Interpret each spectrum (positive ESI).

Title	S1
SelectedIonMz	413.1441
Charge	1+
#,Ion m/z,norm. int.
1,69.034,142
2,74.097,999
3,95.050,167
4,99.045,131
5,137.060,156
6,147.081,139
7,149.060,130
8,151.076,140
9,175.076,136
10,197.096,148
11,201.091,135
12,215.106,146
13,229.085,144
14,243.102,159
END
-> Tentative composition C19H25O10+. Estimated probability 0.81. RT 3.6 min.
Peak assignments: m/z 69.034 C4H5O+; m/z 95.050 C6H7O+; m/z 99.045 C5H7O2+; m/z 137.060 C8H9O2+; m/z 147.081 C10H11O+; m/z 149.060 C9H9O2+; m/z 151.076 C9H11O2+; m/z 175.076 C11H11O2+; m/z 197.096 C14H13O+; m/z 201.091 C13H13O2+; m/z 215.106 C14H15O2+; m/z 243.102 C15H15O3+

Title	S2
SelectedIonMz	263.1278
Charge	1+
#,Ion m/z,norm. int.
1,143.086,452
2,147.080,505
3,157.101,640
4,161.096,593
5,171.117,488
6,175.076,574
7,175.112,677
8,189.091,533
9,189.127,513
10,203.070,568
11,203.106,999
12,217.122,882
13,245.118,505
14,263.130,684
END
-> Ion formula C15H19O4+; adduct and structure open. Estimated probability 1.00. RT 5.1 min.
Peak assignments: m/z 143.086 C11H11+; m/z 147.080 C10H11O+; m/z 157.101 C12H13+; m/z 161.096 C11H13O+; m/z 171.117 C13H15+ (C2H4O4 lost); m/z 175.076 C11H11O2+ (C4H8O2 lost); m/z 175.112 C12H15O+ (C3H4O3 lost); m/z 189.091 C12H13O2+ (C3H6O2 lost); m/z 189.127 C13H17O+ (C2H2O3 lost); m/z 203.070 C12H11O3+ (C3H8O lost); m/z 217.122 C14H17O2+ (CH2O2 lost); m/z 245.118 C15H17O3+ (H2O lost); m/z 263.130 C15H19O4+ (precursor)

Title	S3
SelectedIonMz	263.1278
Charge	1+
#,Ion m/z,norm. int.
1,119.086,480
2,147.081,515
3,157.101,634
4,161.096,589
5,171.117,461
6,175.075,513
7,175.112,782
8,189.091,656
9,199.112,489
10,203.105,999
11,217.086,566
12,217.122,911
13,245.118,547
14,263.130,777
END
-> Ion formula C15H19O4+; adduct and structure open. Estimated probability 1.00. RT 4.7 min.
Peak assignments: m/z 119.086 C9H11+; m/z 147.081 C10H11O+; m/z 157.101 C12H13+; m/z 161.096 C11H13O+; m/z 171.117 C13H15+ (C2H4O4 lost); m/z 175.112 C12H15O+ (C3H4O3 lost); m/z 189.091 C12H13O2+ (C3H6O2 lost); m/z 199.112 C14H15O+ (CH2O2 + H2O lost); m/z 217.086 C13H13O3+ (C2H6O lost); m/z 217.122 C14H17O2+ (CH2O2 lost); m/z 245.118 C15H17O3+ (H2O lost); m/z 263.130 C15H19O4+ (precursor)

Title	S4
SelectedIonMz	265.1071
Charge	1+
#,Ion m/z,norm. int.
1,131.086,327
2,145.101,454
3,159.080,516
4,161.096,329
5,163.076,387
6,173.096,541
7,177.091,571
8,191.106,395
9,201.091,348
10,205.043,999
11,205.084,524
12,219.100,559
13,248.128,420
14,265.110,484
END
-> Ion formula C14H17O5+; adduct and structure open. Estimated probability 0.99. RT 3.7 min.
Peak assignments: m/z 131.086 C10H11+; m/z 145.101 C11H13+; m/z 159.080 C11H11O+; m/z 161.096 C11H13O+; m/z 163.076 C10H11O2+; m/z 173.096 C12H13O+ (C2H4O4 lost); m/z 177.091 C11H13O2+ (C3H4O3 lost); m/z 201.091 C13H13O2+ (CH2O2 + H2O lost); m/z 265.110 C14H17O5+ (precursor)

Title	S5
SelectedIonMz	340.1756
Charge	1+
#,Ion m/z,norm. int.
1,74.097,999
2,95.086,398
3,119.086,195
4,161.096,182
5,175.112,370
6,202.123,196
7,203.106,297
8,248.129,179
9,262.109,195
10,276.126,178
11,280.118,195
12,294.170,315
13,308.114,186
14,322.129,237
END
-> Ion C17H26NO6+, likely [M+H]+ of C17H25NO6; structure open. Class: Carboxylic acids and derivatives. Estimated probability 0.76. RT 4.1 min.
Peak assignments: m/z 74.097 C4H12N+; m/z 95.086 C7H11+; m/z 119.086 C9H11+; m/z 161.096 C11H13O+; m/z 175.112 C12H15O+; m/z 202.123 C13H16NO+; m/z 248.129 C14H18NO3+ (C3H8O3 lost); m/z 262.109 C14H16NO4+ (C3H10O2 lost); m/z 294.170 C16H24NO4+ (CH2O2 lost)

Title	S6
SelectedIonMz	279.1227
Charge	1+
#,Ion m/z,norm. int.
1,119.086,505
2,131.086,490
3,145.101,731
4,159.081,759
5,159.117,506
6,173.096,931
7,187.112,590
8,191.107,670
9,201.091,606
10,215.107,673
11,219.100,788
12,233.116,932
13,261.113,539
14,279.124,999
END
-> Ion formula C15H19O5+; adduct and structure open. Estimated probability 1.00. RT 4.9 min.
Peak assignments: m/z 119.086 C9H11+; m/z 131.086 C10H11+; m/z 145.101 C11H13+; m/z 159.081 C11H11O+; m/z 159.117 C12H15+; m/z 173.096 C12H13O+; m/z 187.112 C13H15O+ (C2H4O4 lost); m/z 191.107 C12H15O2+ (C3H4O3 lost); m/z 201.091 C13H13O2+ (C2H6O3 lost); m/z 215.107 C14H15O2+ (CH2O2 + H2O lost); m/z 261.113 C15H17O4+ (H2O lost); m/z 279.124 C15H19O5+ (precursor)

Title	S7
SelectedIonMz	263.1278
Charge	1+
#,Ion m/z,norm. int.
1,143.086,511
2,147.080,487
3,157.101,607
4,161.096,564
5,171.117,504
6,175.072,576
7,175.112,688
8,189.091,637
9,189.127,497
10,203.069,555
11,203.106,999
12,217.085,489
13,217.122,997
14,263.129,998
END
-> Ion formula C15H19O4+; adduct and structure open. Estimated probability 1.00. RT 5.0 min.
Peak assignments: m/z 143.086 C11H11+; m/z 147.080 C10H11O+; m/z 157.101 C12H13+; m/z 161.096 C11H13O+; m/z 171.117 C13H15+ (C2H4O4 lost); m/z 175.112 C12H15O+ (C3H4O3 lost); m/z 189.091 C12H13O2+ (C3H6O2 lost); m/z 189.127 C13H17O+ (C2H2O3 lost); m/z 217.122 C14H17O2+ (CH2O2 lost); m/z 263.129 C15H19O4+ (precursor)

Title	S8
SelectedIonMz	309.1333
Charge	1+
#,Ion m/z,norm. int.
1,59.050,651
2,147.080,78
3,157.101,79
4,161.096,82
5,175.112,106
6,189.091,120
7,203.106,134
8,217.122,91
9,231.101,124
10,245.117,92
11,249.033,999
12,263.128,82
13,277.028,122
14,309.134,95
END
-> Ion C16H21O6+, likely [M+H]+ of C16H20O6; structure open. RT 4.7 min.

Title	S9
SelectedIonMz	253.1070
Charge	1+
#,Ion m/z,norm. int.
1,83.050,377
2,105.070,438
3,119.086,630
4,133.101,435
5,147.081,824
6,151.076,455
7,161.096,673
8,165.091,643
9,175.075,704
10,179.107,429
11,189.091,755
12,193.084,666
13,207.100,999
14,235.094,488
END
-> Neutral losses: CH2O2 + H2O to 189.091, C2H2O3 to 179.107. Fragments with one fitting formula: 161.096 C11H13O+, 133.101 C10H13+, 119.086 C9H11+, 105.070 C8H9+. RT 3.7 min.

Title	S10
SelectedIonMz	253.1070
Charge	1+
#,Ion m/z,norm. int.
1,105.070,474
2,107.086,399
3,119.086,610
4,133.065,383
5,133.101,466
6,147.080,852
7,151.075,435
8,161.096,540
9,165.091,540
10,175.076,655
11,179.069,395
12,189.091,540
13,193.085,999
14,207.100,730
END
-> Ion formula C13H17O5+; adduct and structure open. Estimated probability 1.00. RT 4.3 min.
Peak assignments: m/z 105.070 C8H9+; m/z 107.086 C8H11+; m/z 119.086 C9H11+; m/z 133.065 C9H9O+; m/z 133.101 C10H13+; m/z 147.080 C10H11O+; m/z 151.075 C9H11O2+; m/z 161.096 C11H13O+ (C2H4O4 lost); m/z 165.091 C10H13O2+ (C3H4O3 lost); m/z 175.076 C11H11O2+ (C2H6O3 lost); m/z 189.091 C12H13O2+ (CH2O2 + H2O lost)

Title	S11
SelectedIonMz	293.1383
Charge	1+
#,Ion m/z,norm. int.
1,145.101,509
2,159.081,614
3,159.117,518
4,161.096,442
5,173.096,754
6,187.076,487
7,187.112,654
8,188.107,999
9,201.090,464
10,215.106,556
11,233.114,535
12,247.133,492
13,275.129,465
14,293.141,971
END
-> Neutral losses: H2O to 275.129, CH2O2 to 247.133, C5H8O4 to 161.096. Fragments with one fitting formula: 173.096 C12H13O+, 161.096 C11H13O+, 159.117 C12H15+. RT 4.3 min.

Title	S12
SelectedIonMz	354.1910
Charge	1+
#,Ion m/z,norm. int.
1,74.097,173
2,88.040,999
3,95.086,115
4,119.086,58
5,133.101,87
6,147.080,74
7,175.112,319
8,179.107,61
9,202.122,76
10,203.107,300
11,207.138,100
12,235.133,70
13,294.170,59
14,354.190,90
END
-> Ion formula C18H28NO6+; adduct and structure open. A better scan would help confirm this. Estimated probability 0.92. RT 4.6 min.
Peak assignments: m/z 74.097 C4H12N+; m/z 88.040 C3H6NO2+; m/z 95.086 C7H11+; m/z 119.086 C9H11+; m/z 133.101 C10H13+; m/z 147.080 C10H11O+; m/z 175.112 C12H15O+; m/z 179.107 C11H15O2+; m/z 202.122 C13H16NO+; m/z 203.107 C13H15O2+; m/z 207.138 C13H19O2+; m/z 235.133 C14H19O3+; m/z 354.190 C18H28NO6+ (precursor)

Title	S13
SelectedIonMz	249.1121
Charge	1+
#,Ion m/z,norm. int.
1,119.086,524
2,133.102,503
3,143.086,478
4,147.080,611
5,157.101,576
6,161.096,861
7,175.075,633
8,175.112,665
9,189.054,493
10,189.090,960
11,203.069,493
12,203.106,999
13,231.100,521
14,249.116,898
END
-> Neutral losses: CH2O2 to 203.106, C2H4O2 to 189.090, C2H2O3 to 175.112. Fragments with one fitting formula: 161.096 C11H13O+, 157.101 C12H13+, 147.080 C10H11O+, 143.086 C11H11+, 133.102 C10H13+, 119.086 C9H11+. RT 3.7 min.

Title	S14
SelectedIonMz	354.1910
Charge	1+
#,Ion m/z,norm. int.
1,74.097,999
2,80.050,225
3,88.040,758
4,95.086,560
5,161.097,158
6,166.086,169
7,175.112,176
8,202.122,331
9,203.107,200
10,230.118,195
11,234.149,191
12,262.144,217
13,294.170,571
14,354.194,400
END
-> Ion C18H28NO6+, likely [M+H]+ of C18H27NO6; structure open. Class: Carboxylic acids and derivatives. Estimated probability 0.87. RT 3.9 min.
Peak assignments: m/z 74.097 C4H12N+; m/z 80.050 C5H6N+; m/z 88.040 C3H6NO2+; m/z 95.086 C7H11+; m/z 161.097 C11H13O+; m/z 166.086 C9H12NO2+; m/z 175.112 C12H15O+; m/z 202.122 C13H16NO+; m/z 203.107 C13H15O2+; m/z 234.149 C14H20NO2+; m/z 262.144 C15H20NO3+ (C3H8O3 lost); m/z 294.170 C16H24NO4+ (C2H4O2 lost); m/z 354.194 C18H28NO6+ (precursor)

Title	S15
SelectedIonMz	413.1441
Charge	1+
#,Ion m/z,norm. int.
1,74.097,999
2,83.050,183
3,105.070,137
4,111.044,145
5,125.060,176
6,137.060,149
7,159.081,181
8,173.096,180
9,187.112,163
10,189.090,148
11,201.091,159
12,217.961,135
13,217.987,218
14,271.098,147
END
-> Tentative composition C19H25O10+. Estimated probability 0.54. RT 3.8 min.
Peak assignments: m/z 83.050 C5H7O+; m/z 105.070 C8H9+; m/z 111.044 C6H7O2+; m/z 125.060 C7H9O2+; m/z 137.060 C8H9O2+; m/z 159.081 C11H11O+; m/z 173.096 C12H13O+; m/z 187.112 C13H15O+; m/z 201.091 C13H13O2+

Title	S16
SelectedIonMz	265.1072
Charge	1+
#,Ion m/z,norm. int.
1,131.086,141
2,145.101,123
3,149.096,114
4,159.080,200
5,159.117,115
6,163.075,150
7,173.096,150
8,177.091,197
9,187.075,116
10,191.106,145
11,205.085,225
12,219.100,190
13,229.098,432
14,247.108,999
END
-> Ion formula C14H17O5+; adduct and structure open. RT 4.1 min.

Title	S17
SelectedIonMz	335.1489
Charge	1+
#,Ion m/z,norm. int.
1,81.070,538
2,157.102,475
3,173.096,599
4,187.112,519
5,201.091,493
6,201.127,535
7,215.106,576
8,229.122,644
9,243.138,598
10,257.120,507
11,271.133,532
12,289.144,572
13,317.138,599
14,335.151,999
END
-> Ion C18H23O6+, likely [M+H]+ of C18H22O6; structure open. Estimated probability 0.75. RT 4.9 min.
Peak assignments: m/z 81.070 C6H9+; m/z 157.102 C12H13+; m/z 173.096 C12H13O+; m/z 187.112 C13H15O+; m/z 201.091 C13H13O2+; m/z 201.127 C14H17O+; m/z 215.106 C14H15O2+; m/z 243.138 C16H19O2+ (C2H4O4 lost); m/z 271.133 C17H19O3+ (CH2O2 + H2O lost); m/z 289.144 C17H21O4+ (CH2O2 lost); m/z 335.151 C18H23O6+ (precursor)

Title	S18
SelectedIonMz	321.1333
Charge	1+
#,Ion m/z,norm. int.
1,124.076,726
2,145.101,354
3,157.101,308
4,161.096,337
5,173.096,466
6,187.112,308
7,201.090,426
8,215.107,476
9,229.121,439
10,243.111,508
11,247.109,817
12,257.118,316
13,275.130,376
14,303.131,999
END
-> Neutral losses: CH2O2 + H2O to 257.118, C6H8O6 to 145.101. Fragments with one fitting formula: 161.096 C11H13O+, 157.101 C12H13+, 145.101 C11H13+, 124.076 C7H10NO+. RT 4.0 min.

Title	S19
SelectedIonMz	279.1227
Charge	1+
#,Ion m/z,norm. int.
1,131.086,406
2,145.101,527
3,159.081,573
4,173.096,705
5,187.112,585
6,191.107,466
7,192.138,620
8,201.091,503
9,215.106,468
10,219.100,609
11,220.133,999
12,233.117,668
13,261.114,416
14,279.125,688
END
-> Ion C15H19O5+, likely [M+H]+ of C15H18O5; structure open. Estimated probability 0.92. RT 4.3 min.
Peak assignments: m/z 131.086 C10H11+; m/z 145.101 C11H13+; m/z 159.081 C11H11O+; m/z 173.096 C12H13O+; m/z 187.112 C13H15O+ (C2H4O4 lost); m/z 191.107 C12H15O2+ (C3H4O3 lost); m/z 201.091 C13H13O2+ (C2H6O3 lost); m/z 215.106 C14H15O2+ (CH2O2 + H2O lost); m/z 279.125 C15H19O5+ (precursor)

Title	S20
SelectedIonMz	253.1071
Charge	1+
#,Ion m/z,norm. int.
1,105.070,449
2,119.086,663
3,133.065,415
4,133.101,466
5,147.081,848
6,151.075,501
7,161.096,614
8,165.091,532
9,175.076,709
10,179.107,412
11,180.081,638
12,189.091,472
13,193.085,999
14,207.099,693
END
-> Ion formula C13H17O5+; adduct and structure open. Estimated probability 1.00. RT 4.1 min.
Peak assignments: m/z 105.070 C8H9+; m/z 119.086 C9H11+; m/z 133.065 C9H9O+; m/z 133.101 C10H13+; m/z 147.081 C10H11O+; m/z 151.075 C9H11O2+; m/z 161.096 C11H13O+ (C2H4O4 lost); m/z 165.091 C10H13O2+ (C3H4O3 lost); m/z 175.076 C11H11O2+ (C2H6O3 lost); m/z 179.107 C11H15O2+ (C2H2O3 lost); m/z 189.091 C12H13O2+ (CH2O2 + H2O lost)

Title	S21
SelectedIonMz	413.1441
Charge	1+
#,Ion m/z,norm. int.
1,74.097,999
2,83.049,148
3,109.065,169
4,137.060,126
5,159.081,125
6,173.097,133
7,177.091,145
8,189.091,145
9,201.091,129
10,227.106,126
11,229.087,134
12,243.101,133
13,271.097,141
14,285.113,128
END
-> Tentative composition C19H25O10+. Estimated probability 0.82. RT 3.7 min.
Structure candidates for C19H24O10 [M+H]+, most likely first: CC=CC(OC(C)=O)C(C=CC(=O)OCC1COC(=O)C1OC(C)=O)OC(C)=O, p=0.13; none of these, p=0.87
Peak assignments: m/z 83.049 C5H7O+; m/z 109.065 C7H9O+; m/z 137.060 C8H9O2+; m/z 159.081 C11H11O+; m/z 173.097 C12H13O+; m/z 177.091 C11H13O2+; m/z 189.091 C12H13O2+; m/z 201.091 C13H13O2+; m/z 229.087 C14H13O3+; m/z 271.097 C16H15O4+; m/z 285.113 C17H17O4+

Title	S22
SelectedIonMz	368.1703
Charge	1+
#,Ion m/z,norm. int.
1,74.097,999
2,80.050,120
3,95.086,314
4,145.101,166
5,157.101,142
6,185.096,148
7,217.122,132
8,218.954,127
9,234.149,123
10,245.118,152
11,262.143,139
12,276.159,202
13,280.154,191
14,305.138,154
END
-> Tentative composition C18H26NO7+. Estimated probability 0.84. RT 5.1 min.
Peak assignments: m/z 95.086 C7H11+; m/z 145.101 C11H13+; m/z 157.101 C12H13+; m/z 185.096 C13H13O+; m/z 217.122 C14H17O2+; m/z 234.149 C14H20NO2+; m/z 245.118 C15H17O3+

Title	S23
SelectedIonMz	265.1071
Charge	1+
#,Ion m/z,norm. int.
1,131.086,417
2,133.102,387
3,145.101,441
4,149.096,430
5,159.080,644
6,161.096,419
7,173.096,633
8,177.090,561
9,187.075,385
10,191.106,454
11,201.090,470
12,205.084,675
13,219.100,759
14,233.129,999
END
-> Neutral losses: CH2O2 + H2O to 201.090, C2H2O3 to 191.106. Fragments with one fitting formula: 159.080 C11H11O+, 149.096 C10H13O+, 145.101 C11H13+, 133.102 C10H13+, 131.086 C10H11+. RT 3.6 min.

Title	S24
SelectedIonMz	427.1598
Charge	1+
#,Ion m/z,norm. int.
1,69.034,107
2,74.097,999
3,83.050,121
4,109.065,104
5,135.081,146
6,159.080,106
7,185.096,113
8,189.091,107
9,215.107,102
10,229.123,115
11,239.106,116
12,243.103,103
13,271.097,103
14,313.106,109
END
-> Tentative composition C20H27O10+. A better scan would help confirm this. RT 4.3 min.

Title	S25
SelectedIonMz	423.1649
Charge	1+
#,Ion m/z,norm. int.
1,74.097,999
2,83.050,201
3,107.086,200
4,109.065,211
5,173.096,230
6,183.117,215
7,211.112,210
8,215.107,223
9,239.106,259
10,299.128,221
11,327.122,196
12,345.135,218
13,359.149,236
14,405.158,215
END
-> Tentative composition C21H27O9+. Estimated probability 0.79. RT 4.7 min.
Structure candidates for C21H26O9 [M+H]+, most likely first: CC(=O)OCC12C(C=C(C)C(=O)C1OC(C)=O)OC1C(OC(C)=O)CC2(C)C12CO2, p=0.29; CC(=O)OCC12C(=O)C(OC(C)=O)=C(C)CC1OC1C(OC(C)=O)CC2(C)C12CO2, p=0.06; CC(=O)OC1C(=O)OC2CC(C)(C3OC(=O)C=C3C)C3C4(O)OCC23C1C(C)C4O, p=0.04; none of these, p=0.61
Peak assignments: m/z 83.050 C5H7O+; m/z 107.086 C8H11+; m/z 109.065 C7H9O+; m/z 173.096 C12H13O+; m/z 183.117 C14H15+; m/z 211.112 C15H15O+; m/z 215.107 C14H15O2+; m/z 345.135 C19H21O6+ (C2H6O3 lost)

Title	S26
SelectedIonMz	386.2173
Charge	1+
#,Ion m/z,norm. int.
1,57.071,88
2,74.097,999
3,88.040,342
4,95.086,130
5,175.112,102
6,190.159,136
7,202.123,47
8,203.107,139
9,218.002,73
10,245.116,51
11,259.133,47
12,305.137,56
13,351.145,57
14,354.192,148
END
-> Ion C19H32NO7+, likely [M+H]+ of C19H31NO7; structure open. Estimated probability 0.76. RT 4.7 min.
Peak assignments: m/z 57.071 C4H9+; m/z 74.097 C4H12N+; m/z 88.040 C3H6NO2+; m/z 95.086 C7H11+; m/z 175.112 C12H15O+; m/z 190.159 C13H20N+; m/z 202.123 C13H16NO+; m/z 203.107 C13H15O2+; m/z 259.133 C16H19O3+; m/z 354.192 C18H28NO6+ (CH4O lost)

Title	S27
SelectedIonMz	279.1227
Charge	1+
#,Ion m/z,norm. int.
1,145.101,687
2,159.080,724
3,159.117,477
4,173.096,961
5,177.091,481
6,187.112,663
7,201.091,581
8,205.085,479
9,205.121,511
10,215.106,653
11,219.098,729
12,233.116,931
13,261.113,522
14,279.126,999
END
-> Neutral losses: H2O to 261.113, CH2O2 + H2O to 215.106. Fragments with one fitting formula: 159.080 C11H11O+, 145.101 C11H13+. RT 4.0 min.

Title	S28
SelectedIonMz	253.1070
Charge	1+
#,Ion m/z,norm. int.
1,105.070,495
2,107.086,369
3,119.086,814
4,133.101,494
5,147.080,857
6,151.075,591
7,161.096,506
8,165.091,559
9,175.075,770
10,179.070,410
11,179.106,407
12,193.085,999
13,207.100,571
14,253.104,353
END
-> Ion formula C13H17O5+; adduct and structure open. Estimated probability 1.00. RT 4.6 min.
Peak assignments: m/z 105.070 C8H9+; m/z 107.086 C8H11+; m/z 119.086 C9H11+; m/z 133.101 C10H13+; m/z 147.080 C10H11O+; m/z 151.075 C9H11O2+; m/z 161.096 C11H13O+ (C2H4O4 lost); m/z 165.091 C10H13O2+ (C3H4O3 lost); m/z 175.075 C11H11O2+ (C2H6O3 lost); m/z 179.070 C10H11O3+ (C3H6O2 lost); m/z 179.106 C11H15O2+ (C2H2O3 lost)

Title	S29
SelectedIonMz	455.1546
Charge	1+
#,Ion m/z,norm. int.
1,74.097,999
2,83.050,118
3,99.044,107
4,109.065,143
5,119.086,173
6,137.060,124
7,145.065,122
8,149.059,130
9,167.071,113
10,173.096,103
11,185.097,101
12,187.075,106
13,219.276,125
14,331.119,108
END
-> Tentative composition C21H27O11+. Estimated probability 0.73. RT 3.6 min.
Peak assignments: m/z 83.050 C5H7O+; m/z 99.044 C5H7O2+; m/z 109.065 C7H9O+; m/z 119.086 C9H11+; m/z 137.060 C8H9O2+; m/z 145.065 C10H9O+; m/z 149.059 C9H9O2+; m/z 167.071 C9H11O3+; m/z 173.096 C12H13O+; m/z 185.097 C13H13O+; m/z 187.075 C12H11O2+; m/z 331.119 C18H19O6+

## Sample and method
Source given for the study: environmental samples
Acquired on: Q Exactive HF
Preparation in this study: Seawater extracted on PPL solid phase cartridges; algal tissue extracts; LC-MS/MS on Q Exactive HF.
Water position: Benthos
Material: seawater dissolved organic matter
Setting: kelp forest site 2
Extract: PPL solid phase extraction
Title: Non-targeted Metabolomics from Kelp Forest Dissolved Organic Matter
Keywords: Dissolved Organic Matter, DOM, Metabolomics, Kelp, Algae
